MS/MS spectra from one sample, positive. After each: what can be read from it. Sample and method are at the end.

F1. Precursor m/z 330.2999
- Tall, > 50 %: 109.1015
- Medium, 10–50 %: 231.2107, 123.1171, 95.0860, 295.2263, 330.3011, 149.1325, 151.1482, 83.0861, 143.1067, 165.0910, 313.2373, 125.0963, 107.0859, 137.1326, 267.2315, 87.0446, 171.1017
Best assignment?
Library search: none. Formula candidates: C19H40NO3+ (score 0.74, explains 90%). Assuming C19H40NO3+: peaks explained: 267.2315 C17H31O2+, 231.2107 C17H27+, 171.1017 C9H15O3+, 151.1482 C11H19+, 149.1325 C11H17+, 143.1067 C8H15O2+, 137.1326 C10H17+, 125.0963 C8H13O+, 123.1171 C9H15+, 109.1015 C8H13+, 107.0859 C8H11+, 95.0860 C7H11+, 87.0446 C4H7O2+, 83.0861 C6H11+. Observed at 572 s.

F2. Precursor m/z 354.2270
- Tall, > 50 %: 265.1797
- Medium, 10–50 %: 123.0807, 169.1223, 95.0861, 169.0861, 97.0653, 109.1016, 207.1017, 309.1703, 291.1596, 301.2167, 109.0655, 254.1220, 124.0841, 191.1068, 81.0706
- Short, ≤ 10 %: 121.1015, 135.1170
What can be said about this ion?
Tentative composition C19H32NO5+. Observed at 573 s.
Peaks:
  81.0706 C6H9+
  95.0861 C7H11+
  97.0653 C6H9O+
  109.0655 C7H9O+
  109.1016 C8H13+
  135.1170 C10H15+
  169.0861 C9H13O3+ (loss of C10H19NO2)
  169.1223 C10H17O2+ (loss of C9H15NO3)
  191.1068 C12H15O2+ (loss of C7H17NO3)
  207.1017 C12H15O3+ (loss of C7H17NO2)
  265.1797 C16H25O3+ (loss of C3H7NO2)
  291.1596 C17H23O4+ (loss of C2H9NO)
  309.1703 C17H25O5+ (loss of C2H7N)

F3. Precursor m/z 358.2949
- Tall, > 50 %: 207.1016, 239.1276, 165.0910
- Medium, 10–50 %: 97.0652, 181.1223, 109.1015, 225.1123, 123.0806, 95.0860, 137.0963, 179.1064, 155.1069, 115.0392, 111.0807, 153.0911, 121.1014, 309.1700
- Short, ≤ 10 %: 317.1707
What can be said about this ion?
Tentative composition C20H40NO4+. Observed at 573 s.
Peaks:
  95.0860 C7H11+
  97.0652 C6H9O+
  109.1015 C8H13+
  111.0807 C7H11O+
  115.0392 C5H7O3+
  153.0911 C9H13O2+
  155.1069 C9H15O2+
  165.0910 C10H13O2+ (loss of C10H27NO2)
  179.1064 C11H15O2+ (loss of C9H25NO2)
  181.1223 C11H17O2+ (loss of C9H23NO2)

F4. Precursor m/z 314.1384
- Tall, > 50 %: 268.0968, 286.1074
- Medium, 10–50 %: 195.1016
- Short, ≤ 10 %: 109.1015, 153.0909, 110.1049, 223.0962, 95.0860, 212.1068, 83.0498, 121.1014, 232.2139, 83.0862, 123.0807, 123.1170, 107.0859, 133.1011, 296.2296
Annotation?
[M+H]+ of C18H19NO4, probably Coumarin 314, CCOC(=O)c1cc2cc3c4c(c2oc1=O)CCCN4CCC3. Observed at 573 s.
Peaks:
  109.1015 C8H13+
  153.0909 C9H13O2+ (loss of C9H7NO2)
  195.1016 C11H15O3+ (loss of C7H5NO)
  223.0962 C12H15O4+ (loss of C6H5N)
  268.0968 C16H14NO3+ (loss of C2H6O)
  286.1074 C16H16NO4+ (loss of C2H4)
Chance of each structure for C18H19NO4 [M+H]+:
  Coumarin 314, CCOC(=O)c1cc2cc3c4c(c2oc1=O)CCCN4CCC3, p=78%
  none of these, p=22%

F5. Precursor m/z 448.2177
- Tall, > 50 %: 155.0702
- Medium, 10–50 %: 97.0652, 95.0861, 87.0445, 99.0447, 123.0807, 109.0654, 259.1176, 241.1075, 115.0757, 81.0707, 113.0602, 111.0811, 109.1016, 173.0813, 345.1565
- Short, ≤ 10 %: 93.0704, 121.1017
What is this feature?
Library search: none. Formula candidates: C20H34NO10+ (score 0.77, explains 100%). Assuming C20H34NO10+: main product ions: 345.1565 C16H25O8+, 259.1176 C12H19O6+, 241.1075 C12H17O5+, 173.0813 C8H13O4+, 155.0702 C8H11O3+, 115.0757 C6H11O2+, 113.0602 C6H9O2+, 111.0811 C7H11O+, 109.1016 C8H13+, 109.0654 C7H9O+, 99.0447 C5H7O2+, 97.0652 C6H9O+, 95.0861 C7H11+, 93.0704 C7H9+, 87.0445 C4H7O2+, 81.0707 C6H9+. Observed at 573 s.

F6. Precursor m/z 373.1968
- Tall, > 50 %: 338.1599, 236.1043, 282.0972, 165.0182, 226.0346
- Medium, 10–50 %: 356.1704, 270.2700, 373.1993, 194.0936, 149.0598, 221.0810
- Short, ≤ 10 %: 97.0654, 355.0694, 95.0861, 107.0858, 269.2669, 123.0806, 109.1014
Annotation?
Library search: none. No confident formula. Neutral losses: NH3 to 356.1704, H2O + NH3 to 338.1599. Small ions: 109.1014 C8H13+, 107.0858 C8H11+, 97.0654 C6H9O+, 95.0861 C7H11+. Observed at 574 s.

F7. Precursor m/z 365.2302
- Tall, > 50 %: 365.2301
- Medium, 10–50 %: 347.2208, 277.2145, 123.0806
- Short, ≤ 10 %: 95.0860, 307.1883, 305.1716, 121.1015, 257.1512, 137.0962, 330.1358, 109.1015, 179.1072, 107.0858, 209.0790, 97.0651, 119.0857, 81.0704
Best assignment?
Tentative composition C19H34NaO5+. Observed at 574 s.
Peaks:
  81.0704 C6H9+
  95.0860 C7H11+
  97.0651 C6H9O+
  107.0858 C8H11+
  109.1015 C8H13+
  119.0857 C9H11+
  179.1072 C11H15O2+ (loss of C8H19NaO3)
  209.0790 C9H14NaO4+ (loss of C10H20O)
  277.2145 C16H30NaO2+ (loss of C3H4O3)
  305.1716 C16H26NaO4+ (loss of C3H8O)
  307.1883 C16H28NaO4+ (loss of C3H6O)
  347.2208 C19H32NaO4+ (loss of H2O)
  365.2301 C19H34NaO5+ (precursor)

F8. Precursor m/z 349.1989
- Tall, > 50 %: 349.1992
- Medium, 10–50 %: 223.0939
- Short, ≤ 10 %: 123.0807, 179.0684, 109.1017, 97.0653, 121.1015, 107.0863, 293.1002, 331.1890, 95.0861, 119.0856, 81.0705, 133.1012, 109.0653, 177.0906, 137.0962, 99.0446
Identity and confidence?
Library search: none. Formula candidates: C18H30NaO5+ (score 0.19, explains 95%). Neutral losses: H2O to 331.1890. Small ions: 133.1012 C10H13+, 119.0856 C9H11+, 109.1017 C8H13+, 107.0863 C8H11+, 95.0861 C7H11+, 81.0705 C6H9+. Observed at 574 s.

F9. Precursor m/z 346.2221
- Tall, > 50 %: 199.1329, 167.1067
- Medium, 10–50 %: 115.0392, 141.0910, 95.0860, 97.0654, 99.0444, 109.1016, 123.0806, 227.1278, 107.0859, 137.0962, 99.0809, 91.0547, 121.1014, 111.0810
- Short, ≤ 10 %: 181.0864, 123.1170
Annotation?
Likely formula C17H28O6 ([M+NH4]+, ion C17H32NO6+). Observed at 575 s.
Peaks:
  91.0547 C7H7+
  95.0860 C7H11+
  97.0654 C6H9O+
  99.0444 C5H7O2+
  99.0809 C6H11O+
  107.0859 C8H11+
  109.1016 C8H13+
  111.0810 C7H11O+
  115.0392 C5H7O3+
  123.1170 C9H15+
  141.0910 C8H13O2+
  167.1067 C10H15O2+ (loss of C7H17NO4)
  181.0864 C10H13O3+ (loss of C7H19NO3)
  199.1329 C11H19O3+ (loss of C6H13NO3)
  227.1278 C12H19O4+ (loss of C5H13NO2)

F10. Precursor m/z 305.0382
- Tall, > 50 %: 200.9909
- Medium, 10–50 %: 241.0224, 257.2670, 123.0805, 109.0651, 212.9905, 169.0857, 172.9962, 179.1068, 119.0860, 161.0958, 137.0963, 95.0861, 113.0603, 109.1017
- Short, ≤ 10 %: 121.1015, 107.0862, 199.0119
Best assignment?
Tentative composition C12H18BrO4+. Observed at 576 s.
Peaks:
  95.0861 C7H11+
  107.0862 C8H11+ (loss of C4H7BrO4)
  109.0651 C7H9O+ (loss of C5H9BrO3)
  109.1017 C8H13+ (loss of C4H5BrO4)
  113.0603 C6H9O2+ (loss of C6H9BrO2)
  119.0860 C9H11+ (loss of C3H7BrO4)
  161.0958 C11H13O+ (loss of CH5BrO3)
  169.0857 C9H13O3+ (loss of C3H5BrO)
  172.9962 C7H10Br+ (loss of C5H8O4)
  179.1068 C11H15O2+ (loss of CH3BrO2)
  199.0119 C9H12Br+ (loss of C3H6O4)
  200.9909 C8H10BrO+ (loss of C4H8O3)
  212.9905 C9H10BrO+ (loss of C3H8O3)
  241.0224 C11H14BrO+ (loss of CH2O2 + H2O)

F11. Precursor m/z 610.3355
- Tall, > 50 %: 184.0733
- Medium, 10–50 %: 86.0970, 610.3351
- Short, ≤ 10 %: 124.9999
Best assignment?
A weak lead: PS 22:1;O, C28H52NO11P, [M+H]+. This scan alone may not settle the call. Observed at 576 s.
Peaks:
  86.0970 C5H12N+
  124.9999 C2H6O4P+
  184.0733 C5H15NO4P+
  610.3351 C28H53NO11P+ (precursor)

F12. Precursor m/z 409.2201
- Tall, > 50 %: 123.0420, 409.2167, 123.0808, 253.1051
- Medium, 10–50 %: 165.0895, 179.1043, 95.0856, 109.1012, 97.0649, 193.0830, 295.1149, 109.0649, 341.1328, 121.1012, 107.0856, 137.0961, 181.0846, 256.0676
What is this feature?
Likely formula C20H34O7 ([M+Na]+, ion C20H34NaO7+). Observed at 576 s.
Peaks:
  95.0856 C7H11+
  97.0649 C6H9O+
  107.0856 C8H11+
  109.0649 C7H9O+
  109.1012 C8H13+
  123.0420 C5H8NaO2+
  165.0895 C8H14NaO2+
  179.1043 C9H16NaO2+
  181.0846 C8H14NaO3+
  193.0830 C9H14NaO3+
  253.1051 C11H18NaO5+ (loss of C9H16O2)
  295.1149 C13H20NaO6+ (loss of C7H14O)
  409.2167 C20H34NaO7+ (precursor)

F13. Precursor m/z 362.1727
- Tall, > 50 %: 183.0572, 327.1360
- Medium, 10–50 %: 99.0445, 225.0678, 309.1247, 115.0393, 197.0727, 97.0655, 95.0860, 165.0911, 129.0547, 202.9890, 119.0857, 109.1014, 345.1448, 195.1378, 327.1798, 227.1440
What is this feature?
Likely formula C17H25ClO5 ([M+NH4]+, ion C17H29ClNO5+). Observed at 577 s.
Peaks:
  95.0860 C7H11+
  97.0655 C6H9O+
  99.0445 C5H7O2+
  109.1014 C8H13+
  115.0393 C5H7O3+
  119.0857 C9H11+
  129.0547 C6H9O3+
  165.0911 C10H13O2+ (loss of C7H16ClNO3)
  183.0572 C10H12ClO+ (loss of C7H17NO4)
  195.1378 C12H19O2+ (loss of C5H10ClNO3)
  197.0727 C11H14ClO+ (loss of C6H15NO4)
  227.1440 C16H19O+ (loss of CH10ClNO4)
  309.1247 C17H22ClO3+ (loss of 2 H2O + NH3)
  327.1360 C17H24ClO4+ (loss of H2O + NH3)

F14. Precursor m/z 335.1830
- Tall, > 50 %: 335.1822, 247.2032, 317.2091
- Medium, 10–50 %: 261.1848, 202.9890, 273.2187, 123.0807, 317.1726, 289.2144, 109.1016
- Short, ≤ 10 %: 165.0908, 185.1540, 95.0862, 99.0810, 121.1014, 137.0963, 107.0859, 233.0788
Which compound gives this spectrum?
Likely formula C17H28O5 ([M+Na]+, ion C17H28NaO5+). Observed at 578 s.
Peaks:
  95.0862 C7H11+
  99.0810 C6H11O+
  107.0859 C8H11+
  109.1016 C8H13+
  165.0908 C10H13O2+ (loss of C7H15NaO3)
  185.1540 C11H21O2+ (loss of C6H7NaO3)
  233.0788 C11H14NaO4+ (loss of C6H14O)
  247.2032 C15H28NaO+ (loss of C2O4)
  317.1726 C17H26NaO4+ (loss of H2O)
  335.1822 C17H28NaO5+ (precursor)

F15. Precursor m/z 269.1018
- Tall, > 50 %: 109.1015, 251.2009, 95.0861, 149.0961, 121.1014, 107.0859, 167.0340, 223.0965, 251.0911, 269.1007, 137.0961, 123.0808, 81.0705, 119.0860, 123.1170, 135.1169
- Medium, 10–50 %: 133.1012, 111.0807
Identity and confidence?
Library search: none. No confident formula. Neutral losses: H2O to 251.0911, CH2O2 to 223.0965. Small ions: 135.1169 C10H15+, 133.1012 C10H13+, 123.1170 C9H15+, 119.0860 C9H11+, 109.1015 C8H13+, 107.0859 C8H11+, 95.0861 C7H11+, 81.0705 C6H9+. Observed at 578 s.

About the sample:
MS platform: Q Exactive
Run type: blank
Method: IODA acquisition, positive mode
Study: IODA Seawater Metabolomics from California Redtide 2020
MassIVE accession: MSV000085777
